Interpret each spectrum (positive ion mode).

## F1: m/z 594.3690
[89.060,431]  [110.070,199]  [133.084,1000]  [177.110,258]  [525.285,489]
Tentative composition C25H56NO14+. RT 3.2 min.
Peak formulas, by exact mass: 89.060 C4H9O2+; 133.084 C6H13O3+; 177.110 C8H17O4+
Ranked candidates for C25H52O14 [M+NH4]+: COC(O)COCCOCCOCCOCCOCCOCCOCCOCCOCCOCCOCCO: 0.40; not listed: 0.60

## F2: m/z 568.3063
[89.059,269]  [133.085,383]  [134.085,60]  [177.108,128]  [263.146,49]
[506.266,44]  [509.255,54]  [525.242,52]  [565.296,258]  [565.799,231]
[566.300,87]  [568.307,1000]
Small ions: 133.085 C6H13O3+, 89.059 C4H9O2+. Possible markers: 133.085 (polyethylene glycol unit), 89.059 (polyethylene glycol unit). No confident formula. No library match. RT 3.7 min.

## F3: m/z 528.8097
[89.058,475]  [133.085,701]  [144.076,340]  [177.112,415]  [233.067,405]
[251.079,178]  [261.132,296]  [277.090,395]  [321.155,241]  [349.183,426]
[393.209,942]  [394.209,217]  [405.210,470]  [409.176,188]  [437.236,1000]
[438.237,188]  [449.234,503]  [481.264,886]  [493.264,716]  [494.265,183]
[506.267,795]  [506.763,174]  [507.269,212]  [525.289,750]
Small ions: 133.085 C6H13O3+, 89.058 C4H9O2+. Possible markers: 133.085 (polyethylene glycol unit), 89.058 (polyethylene glycol unit). No confident formula. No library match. RT 3.8 min.

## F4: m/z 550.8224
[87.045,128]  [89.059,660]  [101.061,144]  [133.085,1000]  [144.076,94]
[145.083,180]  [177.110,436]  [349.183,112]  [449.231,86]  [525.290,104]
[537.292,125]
Small ions: 133.085 C6H13O3+, 89.059 C4H9O2+. Possible markers: 133.085 (polyethylene glycol unit), 89.059 (polyethylene glycol unit). No confident formula. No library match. RT 3.9 min.

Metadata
Species: Homo sapiens
Instrument: impact
Material: feces
Treatment: surgery (ileocolonic resection or colectomy)
Clinical group: Crohn's disease
Data set: SEED Grants - IBD Fecal
